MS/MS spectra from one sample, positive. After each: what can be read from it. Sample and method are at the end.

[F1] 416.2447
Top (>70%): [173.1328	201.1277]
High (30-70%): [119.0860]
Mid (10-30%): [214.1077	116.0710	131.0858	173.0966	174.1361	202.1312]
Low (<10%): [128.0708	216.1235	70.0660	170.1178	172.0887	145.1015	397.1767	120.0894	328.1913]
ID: By mass alone: 145.1015 C11H13+, 131.0858 C10H11+, 119.0860 C9H11+, 116.0710 C5H10NO2+, 70.0660 C4H8N+. No confident formula. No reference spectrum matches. Retention 31.2 min.

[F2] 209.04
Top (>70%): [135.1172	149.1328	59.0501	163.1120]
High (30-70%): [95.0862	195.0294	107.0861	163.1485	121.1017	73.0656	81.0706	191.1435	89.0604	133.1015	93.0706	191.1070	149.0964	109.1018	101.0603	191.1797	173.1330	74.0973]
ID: By mass alone: 93.0706 C7H9+. No confident formula. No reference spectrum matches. Retention 31.2 min.

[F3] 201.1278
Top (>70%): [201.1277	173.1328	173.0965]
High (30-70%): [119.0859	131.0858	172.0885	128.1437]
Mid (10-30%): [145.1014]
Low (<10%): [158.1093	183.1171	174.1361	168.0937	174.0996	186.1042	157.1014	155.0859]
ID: By mass alone: 157.1014 C12H13+, 145.1014 C11H13+, 131.0858 C10H11+, 128.1437 C8H18N+, 119.0859 C9H11+. No confident formula. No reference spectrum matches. Retention 31.4 min.

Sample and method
Sample origin: Aspergillus aculeatus
Mass spectrometer: Q Exactive
Project: FAC-MS A terreus
